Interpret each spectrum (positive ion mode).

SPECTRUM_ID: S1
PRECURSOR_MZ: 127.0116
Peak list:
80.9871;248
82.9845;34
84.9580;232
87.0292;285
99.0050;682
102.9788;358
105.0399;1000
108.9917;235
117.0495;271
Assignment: Reads as inorganic or metal-containing ion. A better scan would help confirm this. Confidence 0.52. RT 92 s.

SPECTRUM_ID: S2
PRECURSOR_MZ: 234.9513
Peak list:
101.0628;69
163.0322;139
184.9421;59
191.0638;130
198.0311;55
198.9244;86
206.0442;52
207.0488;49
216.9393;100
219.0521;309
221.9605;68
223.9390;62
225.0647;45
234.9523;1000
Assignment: Reads as inorganic or metal-containing ion. A better scan would help confirm this. Confidence 0.76. RT 92 s.

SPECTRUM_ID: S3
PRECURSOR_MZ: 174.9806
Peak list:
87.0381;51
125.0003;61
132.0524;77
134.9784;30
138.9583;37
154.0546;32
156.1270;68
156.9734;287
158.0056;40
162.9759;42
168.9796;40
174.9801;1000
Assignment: Reads as inorganic or metal-containing ion. A better scan would help confirm this. Confidence 0.70. RT 93 s.

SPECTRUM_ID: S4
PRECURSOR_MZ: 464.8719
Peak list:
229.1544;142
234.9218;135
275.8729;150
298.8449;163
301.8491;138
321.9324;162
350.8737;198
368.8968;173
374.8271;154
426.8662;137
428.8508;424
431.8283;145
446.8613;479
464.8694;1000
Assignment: Precursor loses H2O to 446.8613, 2 H2O to 428.8508. RT 93 s.

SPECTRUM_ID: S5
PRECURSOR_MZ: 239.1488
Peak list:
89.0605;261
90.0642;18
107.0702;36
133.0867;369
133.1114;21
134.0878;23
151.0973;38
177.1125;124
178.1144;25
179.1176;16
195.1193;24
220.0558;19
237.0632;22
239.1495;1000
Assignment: [M+H]+ of C10H22O6, probably pentaethylene glycol, OCCOCCOCCOCCOCCO. Class: Organooxygen compounds. A better scan would help confirm this. Confidence 0.83. RT 94 s.
Ranked candidates for C10H22O6 [M+H]+: pentaethylene glycol, OCCOCCOCCOCCOCCO, p=83%; none of these, p=17%

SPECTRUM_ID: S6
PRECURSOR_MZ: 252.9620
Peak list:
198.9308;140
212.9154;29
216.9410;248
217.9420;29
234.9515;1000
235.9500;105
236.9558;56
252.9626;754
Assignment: Reads as inorganic or metal-containing ion. Confidence 0.80. RT 94 s.

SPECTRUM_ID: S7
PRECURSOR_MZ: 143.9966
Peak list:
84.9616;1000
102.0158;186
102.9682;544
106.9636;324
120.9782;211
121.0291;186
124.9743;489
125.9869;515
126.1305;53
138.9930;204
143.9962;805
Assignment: Reads as inorganic or metal-containing ion. Confidence 0.80. RT 94 s.

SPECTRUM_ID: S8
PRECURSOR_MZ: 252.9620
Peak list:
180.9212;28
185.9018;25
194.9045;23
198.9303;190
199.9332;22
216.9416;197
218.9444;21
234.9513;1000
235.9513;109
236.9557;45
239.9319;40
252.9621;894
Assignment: Reads as inorganic or metal-containing ion. Confidence 0.80. RT 95 s.

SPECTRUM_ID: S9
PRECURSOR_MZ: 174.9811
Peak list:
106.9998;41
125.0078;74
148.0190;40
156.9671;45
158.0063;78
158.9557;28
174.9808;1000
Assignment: Reads as inorganic or metal-containing ion. A better scan would help confirm this. Confidence 0.57. RT 96 s.

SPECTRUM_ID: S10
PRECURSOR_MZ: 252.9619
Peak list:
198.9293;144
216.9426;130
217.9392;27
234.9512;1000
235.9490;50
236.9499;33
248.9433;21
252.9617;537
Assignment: Reads as inorganic or metal-containing ion. Confidence 0.80. RT 96 s.

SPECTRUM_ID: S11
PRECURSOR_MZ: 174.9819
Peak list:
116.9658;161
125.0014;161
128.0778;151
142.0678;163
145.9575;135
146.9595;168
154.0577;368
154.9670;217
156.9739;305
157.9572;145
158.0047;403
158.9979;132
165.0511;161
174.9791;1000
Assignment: Reads as inorganic or metal-containing ion. A better scan would help confirm this. Confidence 0.78. RT 97 s.

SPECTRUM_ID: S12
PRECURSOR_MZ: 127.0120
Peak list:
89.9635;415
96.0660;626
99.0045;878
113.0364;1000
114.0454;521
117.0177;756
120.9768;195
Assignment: Reads as inorganic or metal-containing ion. A better scan would help confirm this. Confidence 0.61. RT 97 s.

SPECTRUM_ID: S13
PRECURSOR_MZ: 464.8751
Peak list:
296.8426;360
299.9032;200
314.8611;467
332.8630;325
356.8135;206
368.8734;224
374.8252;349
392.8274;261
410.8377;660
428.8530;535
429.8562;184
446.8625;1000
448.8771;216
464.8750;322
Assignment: Precursor loses H2O to 446.8625, 2 H2O to 428.8530. RT 98 s.

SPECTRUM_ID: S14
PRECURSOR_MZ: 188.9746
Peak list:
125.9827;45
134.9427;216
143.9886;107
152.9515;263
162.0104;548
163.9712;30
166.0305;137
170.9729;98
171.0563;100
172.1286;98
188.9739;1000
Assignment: Reads as inorganic or metal-containing ion. A better scan would help confirm this. Confidence 0.77. RT 99 s.

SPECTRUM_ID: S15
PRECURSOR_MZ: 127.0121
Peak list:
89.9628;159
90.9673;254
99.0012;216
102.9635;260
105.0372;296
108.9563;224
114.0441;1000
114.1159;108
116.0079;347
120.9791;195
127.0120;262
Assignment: Reads as inorganic or metal-containing ion. A better scan would help confirm this. Confidence 0.74. RT 100 s.

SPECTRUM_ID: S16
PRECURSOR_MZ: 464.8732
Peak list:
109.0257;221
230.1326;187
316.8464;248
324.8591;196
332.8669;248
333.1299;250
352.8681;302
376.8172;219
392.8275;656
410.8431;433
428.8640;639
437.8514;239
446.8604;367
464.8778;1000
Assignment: Precursor loses H2O to 446.8604, 3 H2O to 410.8431. RT 100 s.

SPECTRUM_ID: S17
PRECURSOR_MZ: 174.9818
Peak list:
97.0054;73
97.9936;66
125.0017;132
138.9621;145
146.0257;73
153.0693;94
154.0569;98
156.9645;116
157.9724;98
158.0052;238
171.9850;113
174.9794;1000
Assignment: Reads as inorganic or metal-containing ion. A better scan would help confirm this. Confidence 0.76. RT 101 s.

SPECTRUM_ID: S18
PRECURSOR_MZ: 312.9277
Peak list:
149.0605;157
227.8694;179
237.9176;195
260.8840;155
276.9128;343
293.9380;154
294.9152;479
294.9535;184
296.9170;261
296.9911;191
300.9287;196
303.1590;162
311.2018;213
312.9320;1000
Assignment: Reads as inorganic or metal-containing ion. A better scan would help confirm this. Confidence 0.63. RT 101 s.

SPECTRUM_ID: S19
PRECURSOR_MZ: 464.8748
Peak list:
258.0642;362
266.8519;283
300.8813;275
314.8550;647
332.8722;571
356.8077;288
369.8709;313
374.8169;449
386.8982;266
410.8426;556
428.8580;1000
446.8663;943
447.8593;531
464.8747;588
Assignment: Precursor loses H2O to 446.8663, 3 H2O to 410.8426. RT 102 s.

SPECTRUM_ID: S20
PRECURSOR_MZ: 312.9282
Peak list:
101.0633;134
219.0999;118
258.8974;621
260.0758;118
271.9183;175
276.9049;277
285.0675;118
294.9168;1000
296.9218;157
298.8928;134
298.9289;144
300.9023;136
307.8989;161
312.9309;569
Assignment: Precursor loses H2O to 294.9168, 2 H2O to 276.9049, 3 H2O to 258.8974. RT 103 s.

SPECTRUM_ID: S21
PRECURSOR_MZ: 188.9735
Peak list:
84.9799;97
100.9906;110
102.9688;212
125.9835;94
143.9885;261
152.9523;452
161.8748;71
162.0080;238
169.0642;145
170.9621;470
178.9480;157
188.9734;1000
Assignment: Reads as inorganic or metal-containing ion. A better scan would help confirm this. Confidence 0.77. RT 103 s.

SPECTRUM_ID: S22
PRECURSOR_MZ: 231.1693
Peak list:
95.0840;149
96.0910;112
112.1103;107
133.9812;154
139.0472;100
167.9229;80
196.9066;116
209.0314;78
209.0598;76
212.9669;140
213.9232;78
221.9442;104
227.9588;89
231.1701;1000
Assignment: Best ion formula, uncertain: C11H23N2O3+. A better scan would help confirm this. RT 104 s.

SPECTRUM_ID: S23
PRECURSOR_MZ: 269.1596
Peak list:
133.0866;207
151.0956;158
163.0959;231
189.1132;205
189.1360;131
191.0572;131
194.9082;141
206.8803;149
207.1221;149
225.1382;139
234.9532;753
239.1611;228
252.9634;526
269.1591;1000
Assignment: Best ion formula, uncertain: C11H25O7+. This ion alone may not settle the call. Much of the strong signal is not assigned to this ion. RT 105 s.

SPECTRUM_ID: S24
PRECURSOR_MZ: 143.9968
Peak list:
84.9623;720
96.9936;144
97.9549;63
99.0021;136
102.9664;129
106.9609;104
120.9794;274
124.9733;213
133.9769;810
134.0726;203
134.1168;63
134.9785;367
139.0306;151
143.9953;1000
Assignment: Reads as inorganic or metal-containing ion. A better scan would help confirm this. Confidence 0.78. RT 107 s.

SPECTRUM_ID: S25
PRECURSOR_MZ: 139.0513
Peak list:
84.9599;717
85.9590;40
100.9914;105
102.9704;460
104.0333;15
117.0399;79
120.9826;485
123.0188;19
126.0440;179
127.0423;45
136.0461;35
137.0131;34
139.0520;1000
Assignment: Reads as inorganic or metal-containing ion. Confidence 0.80. RT 108 s.

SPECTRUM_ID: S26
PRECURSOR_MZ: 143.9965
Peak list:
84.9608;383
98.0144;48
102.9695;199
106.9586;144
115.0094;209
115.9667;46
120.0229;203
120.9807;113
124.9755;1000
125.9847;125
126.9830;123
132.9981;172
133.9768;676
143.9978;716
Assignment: Reads as inorganic or metal-containing ion. Confidence 0.80. RT 108 s.

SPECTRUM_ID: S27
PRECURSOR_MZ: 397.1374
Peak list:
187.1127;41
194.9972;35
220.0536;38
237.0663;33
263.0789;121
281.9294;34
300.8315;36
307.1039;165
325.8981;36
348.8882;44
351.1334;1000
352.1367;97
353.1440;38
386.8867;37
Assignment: Precursor loses CH2O2 to 351.1334. Ranked ion formulas (unconfirmed): C16H21N4O8+ 0.08. RT 111 s.

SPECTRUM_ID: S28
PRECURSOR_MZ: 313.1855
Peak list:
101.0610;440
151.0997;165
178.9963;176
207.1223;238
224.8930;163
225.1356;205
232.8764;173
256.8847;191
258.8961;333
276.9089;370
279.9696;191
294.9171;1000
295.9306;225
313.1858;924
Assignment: The ion is C13H29O8+. A better scan would help confirm this. Much of the strong signal is not assigned to this ion. RT 111 s.

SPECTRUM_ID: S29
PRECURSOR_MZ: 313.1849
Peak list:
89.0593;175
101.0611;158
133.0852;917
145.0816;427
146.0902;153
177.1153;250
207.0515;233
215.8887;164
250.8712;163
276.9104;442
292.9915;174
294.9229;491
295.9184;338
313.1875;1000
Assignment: The ion is C13H29O8+. A better scan would help confirm this. Much of the strong signal is not assigned to this ion. RT 112 s.

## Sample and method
Species: Homo sapiens
MS platform: maXis
Method: C18 reverse phase, ESI positive, maXis
Material: facial skin swab
Clinical group: healthy
Extract: ethanol-water 1:1
Project: Shiseido skin samples
Tags: skin, beauty products
